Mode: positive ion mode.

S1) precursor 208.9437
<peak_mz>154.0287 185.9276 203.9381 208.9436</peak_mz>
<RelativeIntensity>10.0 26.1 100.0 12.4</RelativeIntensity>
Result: Reads as inorganic or metal-containing ion. tR 507 s.

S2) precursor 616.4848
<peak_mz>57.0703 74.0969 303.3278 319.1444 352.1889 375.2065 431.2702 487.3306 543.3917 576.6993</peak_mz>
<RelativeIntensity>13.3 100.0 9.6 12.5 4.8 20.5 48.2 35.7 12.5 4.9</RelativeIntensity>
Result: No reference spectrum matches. Formula: undetermined. By mass alone: 74.0969 C4H12N+, 57.0703 C4H9+. tR 423 s.

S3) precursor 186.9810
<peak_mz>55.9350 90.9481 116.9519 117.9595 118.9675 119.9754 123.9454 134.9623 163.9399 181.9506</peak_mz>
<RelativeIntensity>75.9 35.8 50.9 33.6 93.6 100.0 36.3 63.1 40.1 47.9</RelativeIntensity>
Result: Reads as inorganic or metal-containing ion. tR 488 s.

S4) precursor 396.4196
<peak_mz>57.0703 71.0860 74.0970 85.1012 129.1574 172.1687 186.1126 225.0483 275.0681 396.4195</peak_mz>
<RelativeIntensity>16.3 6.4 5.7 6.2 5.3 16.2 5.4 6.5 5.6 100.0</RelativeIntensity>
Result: Ion formula C26H54NO+; adduct and structure open. This scan alone may not settle the call. tR 423 s.

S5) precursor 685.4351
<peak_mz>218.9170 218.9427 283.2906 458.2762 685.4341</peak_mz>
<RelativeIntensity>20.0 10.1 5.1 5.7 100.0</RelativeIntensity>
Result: Ion formula C42H63NaO4P+; adduct and structure open. This ion alone may not settle the call. tR 401 s.

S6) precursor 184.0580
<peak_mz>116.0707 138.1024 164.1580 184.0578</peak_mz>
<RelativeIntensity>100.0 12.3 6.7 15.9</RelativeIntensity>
<ion>"C5H10NO2+ (loss of CHNaO2)" "" "" "C6H11NNaO4+ precursor"</ion>
Result: Best ion formula, uncertain: C6H11NNaO4+. tR 477 s.
Candidates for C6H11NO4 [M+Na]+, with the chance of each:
Glutamic acid gamma methyl ester, COC(=O)CCC(N)C(=O)O: 0.34
none of these: 0.66

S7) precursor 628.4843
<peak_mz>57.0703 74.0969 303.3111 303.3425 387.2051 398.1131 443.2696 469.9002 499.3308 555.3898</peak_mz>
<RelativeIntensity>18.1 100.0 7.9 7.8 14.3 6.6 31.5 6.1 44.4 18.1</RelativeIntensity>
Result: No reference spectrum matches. Formula: undetermined. By mass alone: 74.0969 C4H12N+, 57.0703 C4H9+. tR 411 s.

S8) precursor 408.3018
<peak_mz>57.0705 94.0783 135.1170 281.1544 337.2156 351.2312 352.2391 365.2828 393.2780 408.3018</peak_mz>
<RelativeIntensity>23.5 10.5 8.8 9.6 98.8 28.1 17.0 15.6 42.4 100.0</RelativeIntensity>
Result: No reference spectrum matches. Formula: undetermined. Losses from the precursor: C4H8 to 352.2391. By mass alone: 135.1170 C10H15+. tR 412 s.

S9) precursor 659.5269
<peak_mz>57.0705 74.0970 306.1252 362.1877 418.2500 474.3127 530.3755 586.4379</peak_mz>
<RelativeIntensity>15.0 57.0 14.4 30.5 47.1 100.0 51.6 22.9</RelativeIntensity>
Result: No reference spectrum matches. Ranked ion formulas (unconfirmed): C40H72N2O3P+ (score 0.17, explains 82%). By mass alone: 74.0970 C4H12N+. tR 446 s.

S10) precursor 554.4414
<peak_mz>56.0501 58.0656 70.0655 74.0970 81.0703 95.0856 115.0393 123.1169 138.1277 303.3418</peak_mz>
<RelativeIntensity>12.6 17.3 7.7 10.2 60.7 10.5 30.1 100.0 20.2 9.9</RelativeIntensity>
<ion>"C3H6N+" "C3H8N+" "C4H8N+" "C4H12N+" "C6H9+" "C7H11+" "C5H7O3+" "C9H15+" "C9H16N+" ""</ion>
Result: Best ion formula, uncertain: C32H60NO6+. tR 422 s.

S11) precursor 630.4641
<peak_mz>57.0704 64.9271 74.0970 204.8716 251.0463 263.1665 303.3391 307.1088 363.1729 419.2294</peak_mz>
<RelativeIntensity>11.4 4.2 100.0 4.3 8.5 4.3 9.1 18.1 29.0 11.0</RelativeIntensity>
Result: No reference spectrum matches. Ranked ion formulas (unconfirmed): C38H65NO4P+ (score 0.30, explains 69%). By mass alone: 74.0970 C4H12N+, 57.0704 C4H9+. tR 419 s.

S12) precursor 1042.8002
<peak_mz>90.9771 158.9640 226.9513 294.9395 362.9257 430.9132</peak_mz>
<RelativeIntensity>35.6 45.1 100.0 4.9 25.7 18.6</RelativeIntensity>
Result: Reads as salt cluster ion (C15H11O26F6Na14+). tR 480 s.

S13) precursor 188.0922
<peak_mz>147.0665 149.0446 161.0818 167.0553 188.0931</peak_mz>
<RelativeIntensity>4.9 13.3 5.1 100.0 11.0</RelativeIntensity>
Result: Reads as siloxane background ion. tR 449 s.

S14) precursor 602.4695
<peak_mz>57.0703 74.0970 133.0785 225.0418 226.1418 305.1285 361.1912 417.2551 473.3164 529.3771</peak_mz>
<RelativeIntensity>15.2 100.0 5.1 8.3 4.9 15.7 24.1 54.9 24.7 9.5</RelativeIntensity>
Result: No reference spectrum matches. Formula: undetermined. By mass alone: 74.0970 C4H12N+, 57.0703 C4H9+. tR 406 s.

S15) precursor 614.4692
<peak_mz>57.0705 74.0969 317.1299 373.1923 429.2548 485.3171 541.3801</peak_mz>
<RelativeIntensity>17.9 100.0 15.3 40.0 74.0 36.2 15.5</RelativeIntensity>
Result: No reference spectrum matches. Ranked ion formulas (unconfirmed): C38H65NO3P+ (score 0.21, explains 80%). By mass alone: 74.0969 C4H12N+. tR 414 s.

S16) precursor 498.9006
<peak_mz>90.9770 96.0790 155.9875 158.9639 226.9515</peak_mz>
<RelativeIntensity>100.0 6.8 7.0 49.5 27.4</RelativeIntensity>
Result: Reads as salt cluster ion (C7H3O10F6Na6+). tR 435 s.

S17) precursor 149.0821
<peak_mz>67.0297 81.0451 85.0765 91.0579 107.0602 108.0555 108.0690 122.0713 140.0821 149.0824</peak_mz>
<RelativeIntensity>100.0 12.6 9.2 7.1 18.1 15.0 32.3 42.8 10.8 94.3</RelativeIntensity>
<ion>"C3H3N2+ (loss of C4H6N2)" "C4H5N2+ (loss of C3H4N2)" "" "" "C6H7N2+ (loss of CH2N2)" "C5H6N3+ (loss of C2H3N)" "C6H8N2+•" "C6H8N3+ (loss of HCN)" "" "C7H9N4+ precursor"</ion>
Result: C7H9N4+; most likely C7H8N4 as [M+H]+. No structure assigned. tR 474 s.
Candidates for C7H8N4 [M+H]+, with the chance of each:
(2,6-dimethylpyrimidin-4-yl)cyanamide, Cc1cc(NC#N)nc(C)n1: 0.15
5,7-dimethyl-[1,2,4]triazolo[1,5-a]pyrimidine, Cc1cc(C)n2ncnc2n1: 0.10
5,7-dimethyl-[1,2,4]triazolo[4,3-c]pyrimidine, Cc1cc2nncn2c(C)n1: 0.05
5,7-Dimethyl-[1,2,4]triazolo[4,3-a]pyrimidine, Cc1cc(C)n2cnnc2n1: 0.03
none of these: 0.67

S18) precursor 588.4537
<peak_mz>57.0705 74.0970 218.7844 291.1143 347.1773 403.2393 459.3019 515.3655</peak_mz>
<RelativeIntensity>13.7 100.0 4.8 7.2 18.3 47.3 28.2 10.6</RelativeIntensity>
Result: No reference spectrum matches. Ranked ion formulas (unconfirmed): C36H63NO3P+ (score 0.17, explains 83%). By mass alone: 74.0970 C4H12N+. tR 405 s.

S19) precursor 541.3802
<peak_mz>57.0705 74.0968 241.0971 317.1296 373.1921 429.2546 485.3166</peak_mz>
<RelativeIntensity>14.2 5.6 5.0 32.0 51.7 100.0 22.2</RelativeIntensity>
<ion>"C4H9+" "" "" "C18H22O3P+" "C22H30O3P+ (loss of C12H24)" "C26H38O3P+ (loss of C8H16)" ""</ion>
Result: Best ion formula, uncertain: C34H54O3P+. tR 408 s.

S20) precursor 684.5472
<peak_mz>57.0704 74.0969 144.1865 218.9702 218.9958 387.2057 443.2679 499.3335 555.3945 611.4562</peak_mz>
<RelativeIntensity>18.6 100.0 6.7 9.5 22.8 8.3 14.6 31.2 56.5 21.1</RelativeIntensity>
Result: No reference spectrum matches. Formula: undetermined. By mass alone: 74.0969 C4H12N+, 57.0704 C4H9+. tR 453 s.

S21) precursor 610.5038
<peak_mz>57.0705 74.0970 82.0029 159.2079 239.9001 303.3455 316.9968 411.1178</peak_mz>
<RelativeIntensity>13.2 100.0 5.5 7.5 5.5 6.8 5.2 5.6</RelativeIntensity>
<ion>"C4H9+" "C4H12N+" "" "" "" "" "" ""</ion>
Result: Best ion formula, uncertain: C36H68NO6+. tR 404 s.

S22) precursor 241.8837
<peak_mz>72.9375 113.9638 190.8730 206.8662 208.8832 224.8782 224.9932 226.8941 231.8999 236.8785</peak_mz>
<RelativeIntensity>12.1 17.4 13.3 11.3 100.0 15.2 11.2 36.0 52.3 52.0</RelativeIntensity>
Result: Reads as inorganic or metal-containing ion. tR 489 s.

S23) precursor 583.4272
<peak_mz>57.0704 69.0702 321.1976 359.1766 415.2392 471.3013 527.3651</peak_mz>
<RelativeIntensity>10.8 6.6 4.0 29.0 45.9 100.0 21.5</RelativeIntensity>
<ion>"C4H9+" "C5H9+" "" "C21H28O3P+" "C25H36O3P+ (loss of C12H24)" "C29H44O3P+ (loss of C8H16)" "C33H52O3P+ (loss of C4H8)"</ion>
Result: C37H60O3P+; most likely C37H59O3P as [M+H]+. No structure assigned. tR 446 s.
Candidates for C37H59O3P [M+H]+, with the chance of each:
CCCCC(CC)COP1Oc2c(cc(C(C)(C)C)cc2C(C)(C)C)Cc2cc(C(C)(C)C)cc(C(C)(C)C)c2O1: 0.18
CCCCCCCCOP1Oc2c(cc(C(C)(C)C)cc2C(C)(C)C)Cc2cc(C(C)(C)C)cc(C(C)(C)C)c2O1: 0.11
CCCCCCCCOc1c(C(C)(C)C)cc(C(C)(C)C)c2c1Cc1cc(C(C)(C)C)cc(C(C)(C)C)c1OPO2: 0.03
none of these: 0.68

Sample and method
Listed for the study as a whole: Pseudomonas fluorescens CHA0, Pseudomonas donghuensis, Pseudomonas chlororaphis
Acquired on: Q Exactive HF
Preparation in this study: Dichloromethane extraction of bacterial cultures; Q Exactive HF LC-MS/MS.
Extract: dichloromethane
Project: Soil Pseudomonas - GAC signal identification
